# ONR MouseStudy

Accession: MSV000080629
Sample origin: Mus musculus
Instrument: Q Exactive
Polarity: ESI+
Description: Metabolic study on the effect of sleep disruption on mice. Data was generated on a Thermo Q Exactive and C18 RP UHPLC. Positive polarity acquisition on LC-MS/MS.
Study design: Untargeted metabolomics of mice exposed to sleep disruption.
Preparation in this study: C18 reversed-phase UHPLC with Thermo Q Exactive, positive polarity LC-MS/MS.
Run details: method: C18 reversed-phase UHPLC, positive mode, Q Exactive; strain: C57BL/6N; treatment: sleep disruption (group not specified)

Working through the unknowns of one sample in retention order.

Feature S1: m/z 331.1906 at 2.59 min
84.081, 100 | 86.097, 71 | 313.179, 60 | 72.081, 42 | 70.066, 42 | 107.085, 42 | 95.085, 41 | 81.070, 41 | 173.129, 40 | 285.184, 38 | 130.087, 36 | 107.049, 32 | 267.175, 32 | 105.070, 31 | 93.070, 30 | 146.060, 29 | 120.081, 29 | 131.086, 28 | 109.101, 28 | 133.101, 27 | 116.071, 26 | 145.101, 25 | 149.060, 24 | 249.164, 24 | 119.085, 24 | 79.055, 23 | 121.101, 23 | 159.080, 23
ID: Losses from the precursor: H2O to 313.179, CH2O2 to 285.184, CH2O2 + H2O to 267.175. By mass alone: 145.101 C11H13+, 131.086 C10H11+, 130.087 C6H12NO2+, 120.081 C8H10N+, 119.085 C9H11+, 116.071 C5H10NO2+, 109.101 C8H13+, 107.085 C8H11+, 107.049 C7H7O+, 105.070 C8H9+, 95.085 C7H11+, 93.070 C7H9+, 86.097 C5H12N+, 84.081 C5H10N+, 81.070 C6H9+, 79.055 C6H7+, 72.081 C4H10N+, 70.066 C4H8N+.

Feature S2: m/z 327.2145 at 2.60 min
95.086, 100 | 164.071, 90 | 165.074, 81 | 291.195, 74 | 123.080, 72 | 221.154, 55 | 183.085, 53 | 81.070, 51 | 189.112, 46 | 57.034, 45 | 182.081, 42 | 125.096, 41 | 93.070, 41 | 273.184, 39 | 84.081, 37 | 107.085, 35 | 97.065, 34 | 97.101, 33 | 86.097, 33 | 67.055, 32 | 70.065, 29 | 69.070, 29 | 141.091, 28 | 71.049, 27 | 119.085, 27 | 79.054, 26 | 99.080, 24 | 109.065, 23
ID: Losses from the precursor: 2 H2O to 291.195. By mass alone: 123.080 C8H11O+, 119.085 C9H11+, 107.085 C8H11+, 99.080 C6H11O+, 97.101 C7H13+, 97.065 C6H9O+, 95.086 C7H11+, 93.070 C7H9+, 86.097 C5H12N+, 84.081 C5H10N+, 81.070 C6H9+, 79.054 C6H7+, 71.049 C4H7O+, 70.065 C4H8N+, 69.070 C5H9+, 67.055 C5H7+, 57.034 C3H5O+.

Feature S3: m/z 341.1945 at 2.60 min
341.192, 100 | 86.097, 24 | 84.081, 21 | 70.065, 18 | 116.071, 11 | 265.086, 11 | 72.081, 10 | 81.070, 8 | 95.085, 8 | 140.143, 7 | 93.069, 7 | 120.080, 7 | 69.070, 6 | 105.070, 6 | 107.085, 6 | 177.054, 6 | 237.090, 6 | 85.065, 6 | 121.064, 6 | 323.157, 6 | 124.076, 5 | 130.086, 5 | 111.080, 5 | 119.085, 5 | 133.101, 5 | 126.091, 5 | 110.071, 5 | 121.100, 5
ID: By mass alone: 140.143 C9H18N+, 120.080 C8H10N+, 119.085 C9H11+, 116.071 C5H10NO2+, 110.071 C5H8N3+, 107.085 C8H11+, 105.070 C8H9+, 95.085 C7H11+, 93.069 C7H9+, 86.097 C5H12N+, 84.081 C5H10N+, 81.070 C6H9+, 72.081 C4H10N+, 70.065 C4H8N+, 69.070 C5H9+.

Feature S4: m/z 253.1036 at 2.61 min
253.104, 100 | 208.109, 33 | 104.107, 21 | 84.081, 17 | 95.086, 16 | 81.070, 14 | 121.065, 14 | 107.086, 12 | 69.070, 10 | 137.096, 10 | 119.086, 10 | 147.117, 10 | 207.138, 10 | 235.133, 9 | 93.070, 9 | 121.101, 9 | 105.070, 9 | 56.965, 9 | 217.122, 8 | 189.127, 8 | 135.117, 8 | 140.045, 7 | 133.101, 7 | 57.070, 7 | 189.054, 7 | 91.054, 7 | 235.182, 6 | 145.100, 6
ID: By mass alone: 140.045 C5H6N3O2+, 107.086 C8H11+, 95.086 C7H11+, 93.070 C7H9+, 91.054 C7H7+, 81.070 C6H9+, 69.070 C5H9+, 57.070 C4H9+.

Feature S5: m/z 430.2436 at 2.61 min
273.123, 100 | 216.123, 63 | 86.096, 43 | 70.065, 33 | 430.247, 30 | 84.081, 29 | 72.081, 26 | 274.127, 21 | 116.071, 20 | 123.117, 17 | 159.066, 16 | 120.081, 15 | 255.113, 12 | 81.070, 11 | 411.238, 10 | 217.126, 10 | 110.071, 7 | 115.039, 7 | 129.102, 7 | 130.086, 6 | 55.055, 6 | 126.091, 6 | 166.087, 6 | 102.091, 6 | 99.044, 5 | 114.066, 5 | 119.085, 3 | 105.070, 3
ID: Composition C21H36NO8+; not identified further. A better scan would help confirm this. Confidence 0.94.
Fragment ions: 430.247 precursor; 216.123 C10H18NO4+; 166.087 C9H12NO2+; 130.086 C6H12NO2+; 126.091 C7H12NO+; 123.117 C9H15+; 120.081 C8H10N+; 116.071 C5H10NO2+; 115.039 C5H7O3+; 102.091 C5H12NO+; 99.044 C5H7O2+; 86.096 C5H12N+; 84.081 C5H10N+; 81.070 C6H9+; 72.081 C4H10N+; 70.065 C4H8N+; 55.055 C4H7+

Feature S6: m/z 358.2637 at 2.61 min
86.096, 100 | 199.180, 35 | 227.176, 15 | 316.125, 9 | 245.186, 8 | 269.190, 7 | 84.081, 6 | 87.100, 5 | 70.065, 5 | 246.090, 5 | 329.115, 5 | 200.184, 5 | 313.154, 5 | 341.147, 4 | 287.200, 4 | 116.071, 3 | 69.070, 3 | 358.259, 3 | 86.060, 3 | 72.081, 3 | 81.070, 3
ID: By mass alone: 86.096 C5H12N+, 84.081 C5H10N+, 70.065 C4H8N+.

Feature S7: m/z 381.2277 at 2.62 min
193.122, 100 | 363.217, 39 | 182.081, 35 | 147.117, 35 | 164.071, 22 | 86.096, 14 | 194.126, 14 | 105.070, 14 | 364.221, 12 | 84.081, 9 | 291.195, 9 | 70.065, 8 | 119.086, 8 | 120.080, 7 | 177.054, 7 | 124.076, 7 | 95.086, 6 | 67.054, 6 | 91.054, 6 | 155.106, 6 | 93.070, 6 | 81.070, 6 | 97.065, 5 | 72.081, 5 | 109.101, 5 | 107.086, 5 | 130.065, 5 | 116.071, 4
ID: Losses from the precursor: H2O to 363.217. By mass alone: 147.117 C11H15+, 124.076 C7H10NO+, 120.080 C8H10N+, 119.086 C9H11+, 105.070 C8H9+, 97.065 C6H9O+, 95.086 C7H11+, 93.070 C7H9+, 91.054 C7H7+, 86.096 C5H12N+, 84.081 C5H10N+, 81.070 C6H9+, 72.081 C4H10N+, 70.065 C4H8N+, 67.054 C5H7+.

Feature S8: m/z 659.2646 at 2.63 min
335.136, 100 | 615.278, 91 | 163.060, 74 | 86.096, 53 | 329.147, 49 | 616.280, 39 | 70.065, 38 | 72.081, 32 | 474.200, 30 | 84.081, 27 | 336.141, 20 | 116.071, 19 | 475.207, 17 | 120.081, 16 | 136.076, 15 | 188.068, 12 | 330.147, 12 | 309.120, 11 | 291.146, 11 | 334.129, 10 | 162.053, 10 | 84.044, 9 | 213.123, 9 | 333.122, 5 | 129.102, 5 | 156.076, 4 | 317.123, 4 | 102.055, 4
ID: By mass alone: 136.076 C8H10NO+, 120.081 C8H10N+, 116.071 C5H10NO2+, 86.096 C5H12N+, 84.081 C5H10N+, 84.044 C4H6NO+, 72.081 C4H10N+, 70.065 C4H8N+. Ranked ion formulas (unconfirmed): C29H43N2O15+ (score 0.11, explains 94%).

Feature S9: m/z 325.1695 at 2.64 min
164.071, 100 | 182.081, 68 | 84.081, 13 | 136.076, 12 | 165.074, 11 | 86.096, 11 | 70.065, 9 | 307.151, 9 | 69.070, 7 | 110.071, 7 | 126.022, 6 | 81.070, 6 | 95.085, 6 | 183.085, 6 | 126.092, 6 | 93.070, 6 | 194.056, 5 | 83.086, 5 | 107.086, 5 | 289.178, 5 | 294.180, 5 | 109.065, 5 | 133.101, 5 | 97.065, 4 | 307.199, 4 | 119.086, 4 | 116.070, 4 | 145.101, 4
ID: By mass alone: 136.076 C8H10NO+, 126.092 C7H12NO+, 110.071 C5H8N3+, 107.086 C8H11+, 95.085 C7H11+, 93.070 C7H9+, 86.096 C5H12N+, 84.081 C5H10N+, 83.086 C6H11+, 81.070 C6H9+, 70.065 C4H8N+, 69.070 C5H9+.

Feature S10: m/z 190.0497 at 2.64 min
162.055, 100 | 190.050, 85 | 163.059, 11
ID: [M+H]+ of C10H7NO3, probably Kynurenic acid, O=C(O)c1cc(=O)c2ccccc2[nH]1. Confidence 0.79.
Fragment ions: 190.050 precursor; 162.055 C9H8NO2+ (CO lost)
Candidates for C10H7NO3 [M+H]+, with the chance of each: Kynurenic acid, O=C(O)c1cc(=O)c2ccccc2[nH]1 (0.79); 8-hydroxy-2-quinolinecarboxylic acid, O=C(O)c1ccc2cccc(O)c2n1 (0.05); not listed (0.16)

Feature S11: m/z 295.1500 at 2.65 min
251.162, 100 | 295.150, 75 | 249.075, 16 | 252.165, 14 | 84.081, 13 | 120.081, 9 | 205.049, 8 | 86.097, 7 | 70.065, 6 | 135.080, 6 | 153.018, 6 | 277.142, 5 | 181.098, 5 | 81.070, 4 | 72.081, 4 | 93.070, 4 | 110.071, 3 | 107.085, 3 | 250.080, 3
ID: By mass alone: 86.097 C5H12N+, 84.081 C5H10N+, 70.065 C4H8N+.

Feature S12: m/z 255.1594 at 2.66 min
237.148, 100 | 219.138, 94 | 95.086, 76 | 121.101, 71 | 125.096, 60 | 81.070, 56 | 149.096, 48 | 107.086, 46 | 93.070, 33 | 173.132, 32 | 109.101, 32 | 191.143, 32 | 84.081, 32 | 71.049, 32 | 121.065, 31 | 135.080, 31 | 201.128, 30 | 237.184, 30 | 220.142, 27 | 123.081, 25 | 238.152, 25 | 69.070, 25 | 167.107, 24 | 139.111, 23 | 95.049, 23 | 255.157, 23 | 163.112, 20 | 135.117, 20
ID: Losses from the precursor: H2O to 237.148, 2 H2O to 219.138, CH2O2 + H2O to 191.143, C6H10O4 to 109.101. By mass alone: 163.112 C11H15O+, 149.096 C10H13O+, 135.117 C10H15+, 125.096 C8H13O+, 123.081 C8H11O+, 109.101 C8H13+, 107.086 C8H11+, 95.086 C7H11+, 95.049 C6H7O+, 93.070 C7H9+, 84.081 C5H10N+, 81.070 C6H9+, 71.049 C4H7O+, 69.070 C5H9+.

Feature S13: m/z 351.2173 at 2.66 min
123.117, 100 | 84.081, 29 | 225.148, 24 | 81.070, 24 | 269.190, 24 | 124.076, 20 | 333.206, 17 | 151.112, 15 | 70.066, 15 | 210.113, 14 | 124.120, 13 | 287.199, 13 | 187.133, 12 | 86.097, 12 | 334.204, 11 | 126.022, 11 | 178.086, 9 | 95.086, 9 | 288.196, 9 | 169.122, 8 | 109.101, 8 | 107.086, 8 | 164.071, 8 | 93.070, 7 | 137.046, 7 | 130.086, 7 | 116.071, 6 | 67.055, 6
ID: Losses from the precursor: H2O to 333.206. Ranked ion formulas (unconfirmed): C21H27N4O+ (score 0.54, explains 66%). Top candidate: [M+H]+ of C21H26N4O. If C21H27N4O+: main product ions: 333.206 C21H25N4+, 269.190 C19H25O+, 151.112 C10H15O+, 137.046 C5H5N4O+, 124.076 C7H10NO+, 123.117 C9H15+, 109.101 C8H13+, 107.086 C8H11+, 95.086 C7H11+, 93.070 C7H9+, 86.097 C5H12N+, 84.081 C5H10N+, 81.070 C6H9+, 70.066 C4H8N+, 67.055 C5H7+.

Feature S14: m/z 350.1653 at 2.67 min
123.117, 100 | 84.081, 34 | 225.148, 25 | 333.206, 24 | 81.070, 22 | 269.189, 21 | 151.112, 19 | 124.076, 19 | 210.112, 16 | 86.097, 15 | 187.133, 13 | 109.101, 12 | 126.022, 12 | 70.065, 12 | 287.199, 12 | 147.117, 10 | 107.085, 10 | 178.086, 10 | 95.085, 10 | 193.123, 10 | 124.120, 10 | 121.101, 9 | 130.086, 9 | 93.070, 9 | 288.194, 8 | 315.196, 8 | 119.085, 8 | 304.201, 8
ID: By mass alone: 147.117 C11H15+, 124.076 C7H10NO+, 123.117 C9H15+, 119.085 C9H11+, 109.101 C8H13+, 107.085 C8H11+, 95.085 C7H11+, 93.070 C7H9+, 86.097 C5H12N+, 84.081 C5H10N+, 81.070 C6H9+, 70.065 C4H8N+.

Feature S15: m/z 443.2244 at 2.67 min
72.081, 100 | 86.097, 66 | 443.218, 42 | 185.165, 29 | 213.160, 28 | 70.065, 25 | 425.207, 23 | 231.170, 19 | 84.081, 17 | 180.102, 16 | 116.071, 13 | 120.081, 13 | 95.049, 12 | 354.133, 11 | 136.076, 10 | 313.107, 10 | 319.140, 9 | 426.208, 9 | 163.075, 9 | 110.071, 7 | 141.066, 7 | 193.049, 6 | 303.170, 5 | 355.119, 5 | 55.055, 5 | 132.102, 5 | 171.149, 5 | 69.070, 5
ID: By mass alone: 141.066 C6H9N2O2+, 136.076 C8H10NO+, 120.081 C8H10N+, 116.071 C5H10NO2+, 95.049 C6H7O+, 86.097 C5H12N+, 84.081 C5H10N+, 72.081 C4H10N+, 70.065 C4H8N+. Ranked ion formulas (unconfirmed): C18H31N6O7+ (score 0.10, explains 87%).

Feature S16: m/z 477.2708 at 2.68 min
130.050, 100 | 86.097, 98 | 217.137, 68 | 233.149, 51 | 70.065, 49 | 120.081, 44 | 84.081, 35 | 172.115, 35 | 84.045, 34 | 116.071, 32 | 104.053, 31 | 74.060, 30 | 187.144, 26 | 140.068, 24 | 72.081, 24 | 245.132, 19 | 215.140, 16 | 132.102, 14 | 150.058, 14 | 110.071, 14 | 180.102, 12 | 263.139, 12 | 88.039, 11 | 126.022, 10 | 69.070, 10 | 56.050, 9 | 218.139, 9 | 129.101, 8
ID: [M+H]+ of C21H40N4O6S; a weak lead is CCC(C)C(NC(=O)C(N)CCSC)C(=O)NC(C(=O)NC(CC(C)C)C(=O)O)C(C)O or something close to it. Confidence 0.51.
Fragment ions: 233.149 C10H21N2O4+; 217.137 C10H21N2OS+; 187.144 C9H19N2O2+; 180.102 C10H14NO2+; 172.115 C9H18NS+; 150.058 C5H12NO2S+; 140.068 C5H8N4O+•; 132.102 C6H14NO2+; 130.050 C5H8NO3+; 129.101 C6H13N2O+; 126.022 C2H8NO3S+; 120.081 C8H10N+; 116.071 C5H10NO2+; 110.071 C5H8N3+; 104.053 C4H10NS+; 88.039 C3H6NO2+; 86.097 C5H12N+; 84.081 C5H10N+; 84.045 C4H6NO+; 74.060 C3H8NO+; 72.081 C4H10N+; 70.065 C4H8N+; 69.070 C5H9+; 56.050 C3H6N+

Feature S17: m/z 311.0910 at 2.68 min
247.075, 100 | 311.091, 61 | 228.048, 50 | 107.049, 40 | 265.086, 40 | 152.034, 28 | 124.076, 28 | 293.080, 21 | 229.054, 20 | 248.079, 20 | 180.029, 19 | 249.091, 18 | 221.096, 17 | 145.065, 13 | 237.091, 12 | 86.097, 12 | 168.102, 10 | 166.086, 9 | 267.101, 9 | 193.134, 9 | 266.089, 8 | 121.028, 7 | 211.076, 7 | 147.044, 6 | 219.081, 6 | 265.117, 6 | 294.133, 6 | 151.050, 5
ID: Losses from the precursor: H2O to 293.080, CH2O2 to 265.086, CH2O2 + H2O to 247.075, C2H2O3 to 237.091. By mass alone: 124.076 C7H10NO+, 107.049 C7H7O+, 86.097 C5H12N+.

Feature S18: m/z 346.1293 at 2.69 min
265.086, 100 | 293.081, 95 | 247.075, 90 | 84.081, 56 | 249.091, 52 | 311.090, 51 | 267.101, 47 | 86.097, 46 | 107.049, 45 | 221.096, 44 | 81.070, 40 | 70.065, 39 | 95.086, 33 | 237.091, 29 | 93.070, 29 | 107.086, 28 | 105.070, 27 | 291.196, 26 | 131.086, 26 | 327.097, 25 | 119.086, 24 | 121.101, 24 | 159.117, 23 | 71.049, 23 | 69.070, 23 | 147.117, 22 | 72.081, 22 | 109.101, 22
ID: By mass alone: 159.117 C12H15+, 147.117 C11H15+, 131.086 C10H11+, 119.086 C9H11+, 109.101 C8H13+, 107.086 C8H11+, 107.049 C7H7O+, 105.070 C8H9+, 95.086 C7H11+, 93.070 C7H9+, 86.097 C5H12N+, 84.081 C5H10N+, 81.070 C6H9+, 72.081 C4H10N+, 71.049 C4H7O+, 70.065 C4H8N+, 69.070 C5H9+. Ranked ion formulas (unconfirmed): C18H20NO6+ (score 0.41, explains 92%).

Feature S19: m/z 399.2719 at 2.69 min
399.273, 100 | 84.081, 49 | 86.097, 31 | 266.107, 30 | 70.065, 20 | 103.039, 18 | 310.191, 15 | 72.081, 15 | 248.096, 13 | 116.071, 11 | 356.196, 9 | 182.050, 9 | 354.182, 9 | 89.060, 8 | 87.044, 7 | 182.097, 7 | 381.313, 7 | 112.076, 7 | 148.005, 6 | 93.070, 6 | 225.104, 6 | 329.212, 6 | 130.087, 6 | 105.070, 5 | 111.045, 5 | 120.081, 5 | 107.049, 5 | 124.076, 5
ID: By mass alone: 130.087 C6H12NO2+, 124.076 C7H10NO+, 120.081 C8H10N+, 116.071 C5H10NO2+, 112.076 C6H10NO+, 111.045 C6H7O2+, 107.049 C7H7O+, 105.070 C8H9+, 103.039 C4H7O3+, 93.070 C7H9+, 89.060 C4H9O2+, 87.044 C4H7O2+, 86.097 C5H12N+, 84.081 C5H10N+, 72.081 C4H10N+, 70.065 C4H8N+.
